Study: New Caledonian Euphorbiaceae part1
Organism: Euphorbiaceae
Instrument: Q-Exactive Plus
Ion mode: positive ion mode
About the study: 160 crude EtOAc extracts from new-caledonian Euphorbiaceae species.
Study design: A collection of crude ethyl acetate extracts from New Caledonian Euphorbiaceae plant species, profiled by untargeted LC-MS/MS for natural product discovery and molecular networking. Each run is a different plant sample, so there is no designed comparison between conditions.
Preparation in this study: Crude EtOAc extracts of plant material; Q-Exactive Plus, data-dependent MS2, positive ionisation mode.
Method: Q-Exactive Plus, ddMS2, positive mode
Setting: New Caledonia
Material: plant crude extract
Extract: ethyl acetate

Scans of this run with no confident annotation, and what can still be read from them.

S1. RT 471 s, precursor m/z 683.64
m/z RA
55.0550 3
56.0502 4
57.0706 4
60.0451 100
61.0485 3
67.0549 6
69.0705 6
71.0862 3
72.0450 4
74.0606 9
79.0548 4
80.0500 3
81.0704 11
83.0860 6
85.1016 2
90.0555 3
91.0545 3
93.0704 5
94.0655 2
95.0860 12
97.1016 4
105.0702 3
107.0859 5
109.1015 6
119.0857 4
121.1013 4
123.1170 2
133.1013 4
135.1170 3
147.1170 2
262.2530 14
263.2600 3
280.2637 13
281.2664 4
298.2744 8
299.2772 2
Tentatively the lipid Cer 42:1;O4 (C42H83NO5, [M+H]+). The selected precursor is its M+1 isotope peak. Confidence 0.63.

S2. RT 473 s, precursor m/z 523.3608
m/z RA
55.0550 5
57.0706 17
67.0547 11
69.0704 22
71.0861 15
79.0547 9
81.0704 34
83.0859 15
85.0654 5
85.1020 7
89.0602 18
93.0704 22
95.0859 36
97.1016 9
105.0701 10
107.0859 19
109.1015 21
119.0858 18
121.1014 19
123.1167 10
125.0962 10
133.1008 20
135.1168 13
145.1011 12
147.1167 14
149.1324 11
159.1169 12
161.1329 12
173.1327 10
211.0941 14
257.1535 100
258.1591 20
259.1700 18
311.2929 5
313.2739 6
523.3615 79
By mass alone: 173.1327 C13H17+, 161.1329 C12H17+, 149.1324 C11H17+, 125.0962 C8H13O+, 123.1167 C9H15+, 119.0858 C9H11+, 109.1015 C8H13+, 107.0859 C8H11+, 105.0701 C8H9+, 97.1016 C7H13+, 95.0859 C7H11+, 93.0704 C7H9+, 89.0602 C4H9O2+, 85.0654 C5H9O+, 83.0859 C6H11+, 81.0704 C6H9+, 79.0547 C6H7+, 71.0861 C5H11+, 69.0704 C5H9+, 67.0547 C5H7+. Often a marker: 89.0602 (polyethylene glycol unit); isomers are possible.

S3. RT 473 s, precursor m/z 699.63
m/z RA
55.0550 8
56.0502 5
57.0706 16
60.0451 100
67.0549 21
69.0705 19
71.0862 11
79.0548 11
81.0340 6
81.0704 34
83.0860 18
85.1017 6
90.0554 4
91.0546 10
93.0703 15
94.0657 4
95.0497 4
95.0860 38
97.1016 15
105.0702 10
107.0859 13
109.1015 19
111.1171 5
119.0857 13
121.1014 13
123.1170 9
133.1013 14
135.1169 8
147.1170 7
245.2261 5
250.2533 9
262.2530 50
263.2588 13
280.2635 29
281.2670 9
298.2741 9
By mass alone: 123.1170 C9H15+, 119.0857 C9H11+, 109.1015 C8H13+, 107.0859 C8H11+, 105.0702 C8H9+, 97.1016 C7H13+, 95.0860 C7H11+, 93.0703 C7H9+, 91.0546 C7H7+, 85.1017 C6H13+, 83.0860 C6H11+, 81.0704 C6H9+, 81.0340 C5H5O+, 79.0548 C6H7+, 71.0862 C5H11+.

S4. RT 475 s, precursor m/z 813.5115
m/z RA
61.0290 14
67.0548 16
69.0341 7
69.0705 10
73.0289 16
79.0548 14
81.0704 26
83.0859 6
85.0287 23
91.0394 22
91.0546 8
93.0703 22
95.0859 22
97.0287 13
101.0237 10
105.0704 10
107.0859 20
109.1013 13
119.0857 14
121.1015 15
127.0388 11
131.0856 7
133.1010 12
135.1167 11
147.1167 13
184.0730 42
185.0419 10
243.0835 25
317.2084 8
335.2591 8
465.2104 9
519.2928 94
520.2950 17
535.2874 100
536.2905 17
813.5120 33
By mass alone: 131.0856 C10H11+, 127.0388 C6H7O3+, 119.0857 C9H11+, 109.1013 C8H13+, 107.0859 C8H11+, 105.0704 C8H9+, 101.0237 C4H5O3+, 97.0287 C5H5O2+, 95.0859 C7H11+, 93.0703 C7H9+, 91.0546 C7H7+, 91.0394 C3H7O3+, 85.0287 C4H5O2+, 83.0859 C6H11+, 81.0704 C6H9+, 79.0548 C6H7+, 73.0289 C3H5O2+, 69.0341 C4H5O+, 67.0548 C5H7+.

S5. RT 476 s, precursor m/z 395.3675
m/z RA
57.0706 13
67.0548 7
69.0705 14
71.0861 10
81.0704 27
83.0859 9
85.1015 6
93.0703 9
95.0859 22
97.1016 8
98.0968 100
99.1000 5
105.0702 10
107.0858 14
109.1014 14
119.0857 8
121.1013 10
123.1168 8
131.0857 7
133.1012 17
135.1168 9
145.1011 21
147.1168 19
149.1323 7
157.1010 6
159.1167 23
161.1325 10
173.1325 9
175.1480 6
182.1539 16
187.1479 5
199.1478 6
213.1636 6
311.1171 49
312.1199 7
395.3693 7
By mass alone: 173.1325 C13H17+, 161.1325 C12H17+, 157.1010 C12H13+, 149.1323 C11H17+, 131.0857 C10H11+, 123.1168 C9H15+, 119.0857 C9H11+, 109.1014 C8H13+, 107.0858 C8H11+, 105.0702 C8H9+, 98.0968 C6H12N+, 97.1016 C7H13+, 95.0859 C7H11+, 93.0703 C7H9+, 85.1015 C6H13+, 83.0859 C6H11+, 81.0704 C6H9+, 71.0861 C5H11+, 67.0548 C5H7+.

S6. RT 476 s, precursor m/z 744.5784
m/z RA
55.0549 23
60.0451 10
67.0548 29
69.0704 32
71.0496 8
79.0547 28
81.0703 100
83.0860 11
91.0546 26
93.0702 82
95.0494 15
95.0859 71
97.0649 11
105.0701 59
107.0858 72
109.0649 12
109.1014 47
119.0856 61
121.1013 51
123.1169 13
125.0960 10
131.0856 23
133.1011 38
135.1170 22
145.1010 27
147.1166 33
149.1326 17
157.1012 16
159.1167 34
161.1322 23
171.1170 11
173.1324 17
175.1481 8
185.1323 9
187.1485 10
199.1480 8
By mass alone: 173.1324 C13H17+, 171.1170 C13H15+, 157.1012 C12H13+, 149.1326 C11H17+, 131.0856 C10H11+, 125.0960 C8H13O+, 123.1169 C9H15+, 119.0856 C9H11+, 109.1014 C8H13+, 109.0649 C7H9O+, 107.0858 C8H11+, 105.0701 C8H9+, 97.0649 C6H9O+, 95.0859 C7H11+, 95.0494 C6H7O+, 93.0702 C7H9+, 91.0546 C7H7+, 83.0860 C6H11+, 81.0703 C6H9+, 79.0547 C6H7+, 71.0496 C4H7O+, 69.0704 C5H9+, 67.0548 C5H7+. Often a marker: 91.0546 (benzyl or tropylium); isomers are possible.

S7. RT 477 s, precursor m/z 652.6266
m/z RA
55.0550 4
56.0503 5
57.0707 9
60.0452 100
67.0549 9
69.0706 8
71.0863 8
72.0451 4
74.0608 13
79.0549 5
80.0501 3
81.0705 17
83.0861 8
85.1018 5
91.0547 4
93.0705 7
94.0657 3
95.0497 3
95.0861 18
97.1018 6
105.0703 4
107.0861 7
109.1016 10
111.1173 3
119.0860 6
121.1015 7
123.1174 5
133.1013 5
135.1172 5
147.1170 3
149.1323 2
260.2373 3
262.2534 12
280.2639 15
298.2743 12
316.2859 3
By mass alone: 123.1174 C9H15+, 119.0860 C9H11+, 109.1016 C8H13+, 107.0861 C8H11+, 97.1018 C7H13+, 95.0861 C7H11+, 93.0705 C7H9+, 83.0861 C6H11+, 81.0705 C6H9+.

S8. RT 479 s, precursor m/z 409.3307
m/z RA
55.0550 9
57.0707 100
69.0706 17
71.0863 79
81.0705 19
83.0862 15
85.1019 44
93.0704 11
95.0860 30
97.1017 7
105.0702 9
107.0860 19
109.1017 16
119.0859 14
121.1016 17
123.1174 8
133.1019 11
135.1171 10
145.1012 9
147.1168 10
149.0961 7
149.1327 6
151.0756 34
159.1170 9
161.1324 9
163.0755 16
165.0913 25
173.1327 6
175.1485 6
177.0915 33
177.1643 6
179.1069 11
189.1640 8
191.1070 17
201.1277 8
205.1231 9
By mass alone: 173.1327 C13H17+, 165.0913 C10H13O2+, 161.1324 C12H17+, 151.0756 C9H11O2+, 149.1327 C11H17+, 149.0961 C10H13O+, 123.1174 C9H15+, 119.0859 C9H11+, 109.1017 C8H13+, 107.0860 C8H11+, 105.0702 C8H9+, 97.1017 C7H13+, 95.0860 C7H11+, 93.0704 C7H9+, 81.0705 C6H9+.

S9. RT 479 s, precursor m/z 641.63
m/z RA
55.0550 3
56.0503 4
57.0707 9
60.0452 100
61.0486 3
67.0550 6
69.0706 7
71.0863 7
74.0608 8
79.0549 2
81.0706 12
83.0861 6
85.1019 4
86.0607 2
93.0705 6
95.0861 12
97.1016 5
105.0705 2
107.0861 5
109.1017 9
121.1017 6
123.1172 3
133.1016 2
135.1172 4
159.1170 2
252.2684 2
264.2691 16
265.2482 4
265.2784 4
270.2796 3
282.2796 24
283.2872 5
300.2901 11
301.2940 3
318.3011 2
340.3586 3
By mass alone: 109.1017 C8H13+, 107.0861 C8H11+, 95.0861 C7H11+, 93.0705 C7H9+, 83.0861 C6H11+.

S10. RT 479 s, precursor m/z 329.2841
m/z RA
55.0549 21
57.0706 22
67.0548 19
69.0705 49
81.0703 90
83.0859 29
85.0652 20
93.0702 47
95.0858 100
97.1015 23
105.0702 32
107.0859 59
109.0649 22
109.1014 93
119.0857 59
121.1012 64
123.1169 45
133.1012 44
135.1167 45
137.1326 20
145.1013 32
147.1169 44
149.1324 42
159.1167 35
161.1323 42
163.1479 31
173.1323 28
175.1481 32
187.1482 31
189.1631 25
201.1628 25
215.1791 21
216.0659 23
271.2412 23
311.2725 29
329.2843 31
By mass alone: 173.1323 C13H17+, 163.1479 C12H19+, 161.1323 C12H17+, 149.1324 C11H17+, 137.1326 C10H17+, 123.1169 C9H15+, 119.0857 C9H11+, 109.1014 C8H13+, 109.0649 C7H9O+, 107.0859 C8H11+, 105.0702 C8H9+, 97.1015 C7H13+, 95.0858 C7H11+, 93.0702 C7H9+, 85.0652 C5H9O+, 83.0859 C6H11+, 81.0703 C6H9+, 69.0705 C5H9+, 67.0548 C5H7+.

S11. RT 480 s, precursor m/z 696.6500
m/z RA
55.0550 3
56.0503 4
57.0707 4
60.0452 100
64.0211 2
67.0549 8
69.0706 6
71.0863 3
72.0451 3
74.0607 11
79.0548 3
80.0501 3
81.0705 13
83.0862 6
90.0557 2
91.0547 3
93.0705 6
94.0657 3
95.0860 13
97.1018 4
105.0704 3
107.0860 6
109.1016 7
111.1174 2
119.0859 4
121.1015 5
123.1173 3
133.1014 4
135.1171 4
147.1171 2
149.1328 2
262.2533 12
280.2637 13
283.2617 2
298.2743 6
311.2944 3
By mass alone: 109.1016 C8H13+, 107.0860 C8H11+, 95.0860 C7H11+, 93.0705 C7H9+, 81.0705 C6H9+.

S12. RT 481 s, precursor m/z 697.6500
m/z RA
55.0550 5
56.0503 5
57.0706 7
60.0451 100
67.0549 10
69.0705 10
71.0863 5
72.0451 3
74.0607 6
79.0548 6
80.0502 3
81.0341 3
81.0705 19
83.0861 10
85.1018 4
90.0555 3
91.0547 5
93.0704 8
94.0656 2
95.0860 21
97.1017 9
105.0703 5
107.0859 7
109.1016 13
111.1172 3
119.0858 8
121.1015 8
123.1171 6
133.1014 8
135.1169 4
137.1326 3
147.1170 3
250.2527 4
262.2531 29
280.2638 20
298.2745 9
By mass alone: 123.1171 C9H15+, 119.0858 C9H11+, 109.1016 C8H13+, 107.0859 C8H11+, 97.1017 C7H13+, 95.0860 C7H11+, 93.0704 C7H9+, 83.0861 C6H11+, 81.0705 C6H9+, 79.0548 C6H7+.

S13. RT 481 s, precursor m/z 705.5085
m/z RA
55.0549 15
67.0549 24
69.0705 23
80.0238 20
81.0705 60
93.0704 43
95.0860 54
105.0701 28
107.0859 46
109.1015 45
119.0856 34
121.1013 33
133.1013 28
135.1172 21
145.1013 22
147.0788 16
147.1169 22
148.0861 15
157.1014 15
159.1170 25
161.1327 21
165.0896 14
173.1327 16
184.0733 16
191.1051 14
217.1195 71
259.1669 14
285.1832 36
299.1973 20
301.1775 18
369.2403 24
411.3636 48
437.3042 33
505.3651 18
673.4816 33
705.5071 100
By mass alone: 173.1327 C13H17+, 161.1327 C12H17+, 157.1014 C12H13+, 119.0856 C9H11+, 109.1015 C8H13+, 107.0859 C8H11+, 105.0701 C8H9+, 95.0860 C7H11+, 93.0704 C7H9+, 81.0705 C6H9+, 69.0705 C5H9+.

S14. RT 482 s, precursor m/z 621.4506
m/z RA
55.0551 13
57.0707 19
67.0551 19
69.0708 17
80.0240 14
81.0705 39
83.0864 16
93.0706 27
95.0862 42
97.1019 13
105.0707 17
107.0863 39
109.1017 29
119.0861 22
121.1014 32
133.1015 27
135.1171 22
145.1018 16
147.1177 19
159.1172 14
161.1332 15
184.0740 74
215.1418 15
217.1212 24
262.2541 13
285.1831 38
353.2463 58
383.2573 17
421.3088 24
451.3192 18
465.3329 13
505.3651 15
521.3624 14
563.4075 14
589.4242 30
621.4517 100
By mass alone: 161.1332 C12H17+, 119.0861 C9H11+, 109.1017 C8H13+, 80.0240 C3H2N3+.

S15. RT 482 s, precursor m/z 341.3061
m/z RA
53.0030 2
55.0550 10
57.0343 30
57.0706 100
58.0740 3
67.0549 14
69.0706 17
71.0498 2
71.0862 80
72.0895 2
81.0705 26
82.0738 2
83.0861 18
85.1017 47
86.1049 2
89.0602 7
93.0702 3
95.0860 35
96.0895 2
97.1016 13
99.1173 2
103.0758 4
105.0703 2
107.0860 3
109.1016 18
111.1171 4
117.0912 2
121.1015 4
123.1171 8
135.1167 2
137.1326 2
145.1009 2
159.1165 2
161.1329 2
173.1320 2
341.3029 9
By mass alone: 123.1171 C9H15+, 109.1016 C8H13+, 97.1016 C7H13+, 95.0860 C7H11+, 89.0602 C4H9O2+, 85.1017 C6H13+, 83.0861 C6H11+, 81.0705 C6H9+.

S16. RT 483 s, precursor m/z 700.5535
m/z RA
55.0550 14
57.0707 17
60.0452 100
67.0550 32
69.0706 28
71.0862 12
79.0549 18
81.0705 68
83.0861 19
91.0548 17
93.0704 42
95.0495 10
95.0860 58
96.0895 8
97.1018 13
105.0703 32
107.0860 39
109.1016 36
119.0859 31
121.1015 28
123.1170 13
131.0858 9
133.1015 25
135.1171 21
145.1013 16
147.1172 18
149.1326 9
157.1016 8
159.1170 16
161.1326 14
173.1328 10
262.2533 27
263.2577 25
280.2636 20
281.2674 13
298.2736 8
By mass alone: 173.1328 C13H17+, 161.1326 C12H17+, 157.1016 C12H13+, 149.1326 C11H17+, 131.0858 C10H11+, 123.1170 C9H15+, 119.0859 C9H11+, 109.1016 C8H13+, 107.0860 C8H11+, 105.0703 C8H9+, 97.1018 C7H13+, 95.0860 C7H11+, 95.0495 C6H7O+, 93.0704 C7H9+, 91.0548 C7H7+, 83.0861 C6H11+, 81.0705 C6H9+. Often a marker: 91.0548 (benzyl or tropylium); isomers are possible.
